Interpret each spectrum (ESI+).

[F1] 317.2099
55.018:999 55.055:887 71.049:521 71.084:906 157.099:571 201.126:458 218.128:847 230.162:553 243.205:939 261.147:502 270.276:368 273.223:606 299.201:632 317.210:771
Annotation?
Composition C20H29O3+; not identified further. This scan alone may not settle the call. Observed at 2.2 min.

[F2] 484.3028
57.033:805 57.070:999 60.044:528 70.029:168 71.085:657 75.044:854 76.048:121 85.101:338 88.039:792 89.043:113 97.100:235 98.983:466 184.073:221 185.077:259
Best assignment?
Likely the lipid LPS O-16:0 (C22H46NO8P, [M+H]+). Confidence 0.85. Observed at 3.0 min.
Fragment ions: 57.033 = C3H5O+; 57.070 = C4H9+; 60.044 = C2H6NO+; 70.029 = C3H4NO+; 71.085 = C5H11+; 75.044 = C3H7O2+; 85.101 = C6H13+; 88.039 = C3H6NO2+; 98.983 = H4O4P+

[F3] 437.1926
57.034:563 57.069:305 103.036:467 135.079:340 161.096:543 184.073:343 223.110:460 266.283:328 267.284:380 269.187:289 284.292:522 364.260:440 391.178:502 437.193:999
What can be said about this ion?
Small ions: 57.069 C4H9+, 57.034 C3H5O+. Observed at 2.5 min.

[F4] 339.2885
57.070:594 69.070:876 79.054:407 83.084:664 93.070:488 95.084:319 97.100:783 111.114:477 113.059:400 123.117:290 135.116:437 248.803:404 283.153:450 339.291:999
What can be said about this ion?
Composition C21H39O3+; not identified further. Observed at 2.6 min.

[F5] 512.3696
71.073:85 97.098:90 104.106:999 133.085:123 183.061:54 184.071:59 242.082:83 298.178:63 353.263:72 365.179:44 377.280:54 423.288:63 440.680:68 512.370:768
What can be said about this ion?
C25H55NO7P+; most likely C25H54NO7P as [M+H]+. No structure assigned. Likely class: Glycerophospholipids. This scan alone may not settle the call. Confidence 0.82. Observed at 2.0 min.
Chance of each structure for C25H54NO7P [M+H]+: 1-O-(2-methoxyhexadecyl)-glycerol-3-phosphocholine, CCCCCCCCCCCCCCC(COCC(O)COP(=O)([O-])OCC[N+](C)(C)C)OC (0.20); CCCCCCCCCCCCCCCC(C)(O)OCC(O)COP(=O)([O-])OCC[N+](C)(C)C (0.03); not listed (0.77)
Fragment ions: 104.106 = C5H14NO+; 298.178 = C12H29NO5P+; 377.280 = C20H42O4P+; 423.288 = C21H44O6P+; 512.370 = C25H55NO7P+ (precursor)

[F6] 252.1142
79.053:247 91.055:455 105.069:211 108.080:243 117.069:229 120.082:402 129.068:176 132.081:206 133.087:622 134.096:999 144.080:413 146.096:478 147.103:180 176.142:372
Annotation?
Ion formula probably C13H19NO2P+. This scan alone may not settle the call. Observed at 1.6 min.

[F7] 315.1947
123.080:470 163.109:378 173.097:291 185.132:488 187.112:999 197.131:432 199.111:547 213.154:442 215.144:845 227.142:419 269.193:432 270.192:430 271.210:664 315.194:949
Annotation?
C20H27O3+; most likely C20H26O3 as [M+H]+. No structure assigned. Observed at 2.6 min.

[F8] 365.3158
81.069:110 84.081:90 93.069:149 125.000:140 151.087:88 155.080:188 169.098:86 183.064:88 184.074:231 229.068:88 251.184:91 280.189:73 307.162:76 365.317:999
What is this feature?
Small ions: 84.081 C5H10N+, 81.069 C6H9+. Possible markers: 84.081 (lysine or pipecolate immonium). Observed at 2.0 min.

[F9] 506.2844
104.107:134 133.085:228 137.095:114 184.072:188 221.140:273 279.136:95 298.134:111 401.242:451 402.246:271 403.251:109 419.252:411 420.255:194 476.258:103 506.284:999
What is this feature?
Likely the lipid LPS O-16:0 (C22H46NO8P, [M+Na]+). This scan alone may not settle the call. Confidence 0.76. Observed at 2.9 min.
Fragment ions: 104.107 = C5H14NO+; 279.136 = C12H24O5P+; 401.242 = C19H39NaO5P+; 419.252 = C19H41NaO6P+; 506.284 = C22H46NNaO8P+ (precursor)

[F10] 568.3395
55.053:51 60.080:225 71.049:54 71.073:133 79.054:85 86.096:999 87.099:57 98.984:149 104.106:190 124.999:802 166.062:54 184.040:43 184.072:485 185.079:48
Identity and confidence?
Tentatively the lipid LPC 22:6 (C30H50NO7P, [M+H]+). Confidence 0.52. Observed at 1.7 min.
Fragment ions: 55.053 = C4H7+; 60.080 = C3H10N+; 71.049 = C4H7O+; 79.054 = C6H7+; 86.096 = C5H12N+; 98.984 = H4O4P+; 124.999 = C2H6O4P+; 166.062 = C5H13NO3P+

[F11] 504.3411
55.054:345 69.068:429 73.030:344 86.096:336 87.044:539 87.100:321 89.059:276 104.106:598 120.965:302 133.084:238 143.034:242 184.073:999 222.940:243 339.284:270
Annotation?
Composition C24H52NNaO6P+; not identified further. This scan alone may not settle the call. Observed at 2.8 min.

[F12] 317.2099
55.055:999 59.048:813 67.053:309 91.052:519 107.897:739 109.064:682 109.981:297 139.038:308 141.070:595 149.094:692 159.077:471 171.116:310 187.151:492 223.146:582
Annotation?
Composition C20H29O3+; not identified further. This scan alone may not settle the call. Observed at 1.9 min.

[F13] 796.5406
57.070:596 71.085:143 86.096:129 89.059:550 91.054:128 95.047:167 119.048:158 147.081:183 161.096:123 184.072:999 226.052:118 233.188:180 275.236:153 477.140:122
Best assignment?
Small ions: 91.054 C7H7+, 89.059 C4H9O2+, 86.096 C5H12N+, 71.085 C5H11+, 57.070 C4H9+. Possible markers: 89.059 (polyethylene glycol unit). Observed at 3.1 min.

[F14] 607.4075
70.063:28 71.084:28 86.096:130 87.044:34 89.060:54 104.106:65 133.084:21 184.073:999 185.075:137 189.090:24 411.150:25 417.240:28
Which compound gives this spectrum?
Likely the lipid PC 22:2 (C30H56NO8P, [M+NH4]+). Confidence 0.75. Observed at 1.4 min.
Fragment ions: 86.096 = C5H12N+

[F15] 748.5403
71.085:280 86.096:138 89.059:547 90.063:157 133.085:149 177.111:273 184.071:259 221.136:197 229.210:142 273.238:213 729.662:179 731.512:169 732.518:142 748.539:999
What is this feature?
Mass differences fit NH3 to 731.512. Small ions: 89.059 C4H9O2+, 86.096 C5H12N+, 71.085 C5H11+. Possible markers: 89.059 (polyethylene glycol unit). Observed at 2.4 min.

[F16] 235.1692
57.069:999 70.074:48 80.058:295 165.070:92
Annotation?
C15H23O2+; most likely C15H22O2 as [M+H]+. No structure assigned. Confidence 0.84. Observed at 3.0 min.
Chance of each structure for C15H22O2 [M+H]+: 3,5-Ditert-butyl-4-hydroxybenzaldehyde, CC(C)(C)c1cc(C=O)cc(C(C)(C)C)c1O (0.34); 3,5-Di-tert-butylsalicylaldehyde, CC(C)(C)c1cc(C=O)c(O)c(C(C)(C)C)c1 (0.07); not listed (0.59)
Fragment ions: 57.069 = C4H9+

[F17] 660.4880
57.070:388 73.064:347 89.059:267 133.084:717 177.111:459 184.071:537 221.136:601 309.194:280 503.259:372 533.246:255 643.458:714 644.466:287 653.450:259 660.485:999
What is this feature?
Small ions: 89.059 C4H9O2+, 57.070 C4H9+. Possible markers: 89.059 (polyethylene glycol unit). Observed at 2.4 min.

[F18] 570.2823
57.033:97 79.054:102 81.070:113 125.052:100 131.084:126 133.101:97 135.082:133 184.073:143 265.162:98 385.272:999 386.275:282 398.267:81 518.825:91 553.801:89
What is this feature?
Tentatively the lipid LPS 22:6 (C28H44NO9P, [M+H]+). Confidence 0.58. Observed at 1.8 min.
Fragment ions: 57.033 = C3H5O+; 79.054 = C6H7+; 81.070 = C6H9+; 133.101 = C10H13+

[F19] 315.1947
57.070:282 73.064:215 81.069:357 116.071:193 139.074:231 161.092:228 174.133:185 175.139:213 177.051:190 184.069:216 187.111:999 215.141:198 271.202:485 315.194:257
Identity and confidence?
Ion formula probably C20H27O3+. Observed at 2.3 min.

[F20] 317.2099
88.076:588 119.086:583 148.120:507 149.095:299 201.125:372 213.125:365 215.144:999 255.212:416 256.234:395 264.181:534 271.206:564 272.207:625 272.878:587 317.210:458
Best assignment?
Ion formula probably C20H29O3+. Much of the strong signal is not assigned to this ion. Observed at 2.7 min.

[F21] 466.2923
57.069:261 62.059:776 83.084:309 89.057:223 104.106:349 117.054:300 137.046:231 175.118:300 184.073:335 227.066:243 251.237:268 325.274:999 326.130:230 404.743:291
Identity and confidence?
Ion formula probably C22H45NO7P+. Confidence 0.75. Observed at 2.0 min.
Fragment ions: 57.069 = C4H9+; 62.059 = C2H8NO+; 117.054 = C5H9O3+; 137.046 = C7H7NO2+•; 251.237 = C17H31O+; 325.274 = C20H37O3+

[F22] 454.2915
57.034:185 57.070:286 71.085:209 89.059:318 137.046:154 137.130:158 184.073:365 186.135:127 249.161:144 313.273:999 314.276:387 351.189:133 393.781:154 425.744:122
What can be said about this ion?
Ion formula probably C21H45NO7P+. Likely class: Glycerophospholipids. Confidence 0.75. Observed at 1.9 min.
Fragment ions: 57.034 = C3H5O+; 57.070 = C4H9+; 71.085 = C5H11+; 89.059 = C4H9O2+; 137.046 = C7H7NO2+•; 249.161 = C12H26O3P+; 313.273 = C19H37O3+

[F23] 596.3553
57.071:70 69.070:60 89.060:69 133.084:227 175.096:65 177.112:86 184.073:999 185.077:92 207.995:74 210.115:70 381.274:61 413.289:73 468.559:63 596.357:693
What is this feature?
Ion formula probably C28H55NO10P+. Confidence 0.58. Observed at 3.1 min.
Fragment ions: 57.071 = C4H9+; 69.070 = C5H9+; 89.060 = C4H9O2+; 175.096 = C8H15O4+; 177.112 = C8H17O4+; 413.289 = C23H41O6+; 596.357 = C28H55NO10P+ (precursor)

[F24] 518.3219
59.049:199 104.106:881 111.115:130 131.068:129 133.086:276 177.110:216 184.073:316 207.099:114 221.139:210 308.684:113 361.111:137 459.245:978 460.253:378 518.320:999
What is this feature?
Composition C24H50NNaO7P+; not identified further. Confidence 0.99. Observed at 2.4 min.
Fragment ions: 59.049 = C3H7O+; 104.106 = C5H14NO+; 518.320 = C24H50NNaO7P+ (precursor)

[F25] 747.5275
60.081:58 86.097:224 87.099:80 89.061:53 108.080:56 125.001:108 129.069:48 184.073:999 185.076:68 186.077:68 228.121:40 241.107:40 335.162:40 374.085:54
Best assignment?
Ion formula probably C39H76N2O9P+. This scan alone may not settle the call. Confidence 0.72. Observed at 3.0 min.
Fragment ions: 60.081 = C3H10N+; 86.097 = C5H12N+; 108.080 = C7H10N+; 125.001 = C2H6O4P+; 129.069 = C10H9+

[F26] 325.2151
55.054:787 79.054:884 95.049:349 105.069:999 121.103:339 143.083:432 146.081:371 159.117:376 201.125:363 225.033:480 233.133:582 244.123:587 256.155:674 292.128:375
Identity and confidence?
Composition C22H29O2+; not identified further. This scan alone may not settle the call. Observed at 2.6 min.

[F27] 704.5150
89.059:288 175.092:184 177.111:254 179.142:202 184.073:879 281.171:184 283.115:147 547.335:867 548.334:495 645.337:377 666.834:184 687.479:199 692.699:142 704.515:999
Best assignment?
Small ions: 89.059 C4H9O2+. Possible markers: 89.059 (polyethylene glycol unit). Observed at 2.1 min.

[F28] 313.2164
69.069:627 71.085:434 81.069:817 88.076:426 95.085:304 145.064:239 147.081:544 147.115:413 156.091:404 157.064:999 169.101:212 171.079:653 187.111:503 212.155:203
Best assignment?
C21H29O2+; most likely C21H28O2 as [M+H]+. No structure assigned. Confidence 0.71. Observed at 2.7 min.
Chance of each structure for C21H28O2 [M+H]+: C=Cc1cc2c(cc1OC)C1CCC3(C)C(O)CCC3C1CC2 (0.06); C=CCc1cc2c(cc1O)CCC1C2CCC2(C)C(O)CCC12 (0.06); not listed (0.88)
Fragment ions: 69.069 = C5H9+; 71.085 = C5H11+; 81.069 = C6H9+; 95.085 = C7H11+; 145.064 = C10H9O+; 147.081 = C10H11O+; 157.064 = C11H9O+; 169.101 = C13H13+; 187.111 = C13H15O+; 212.155 = C16H20+•

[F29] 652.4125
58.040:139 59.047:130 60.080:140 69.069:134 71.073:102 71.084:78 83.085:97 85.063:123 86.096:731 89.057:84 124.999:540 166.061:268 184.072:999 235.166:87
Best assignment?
Small ions: 86.096 C5H12N+, 83.085 C6H11+, 69.069 C5H9+, 60.080 C3H10N+. Observed at 2.5 min.

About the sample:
Organism: Tunicata
Instrument: 6545 Q-TOF LC/MS
Preparation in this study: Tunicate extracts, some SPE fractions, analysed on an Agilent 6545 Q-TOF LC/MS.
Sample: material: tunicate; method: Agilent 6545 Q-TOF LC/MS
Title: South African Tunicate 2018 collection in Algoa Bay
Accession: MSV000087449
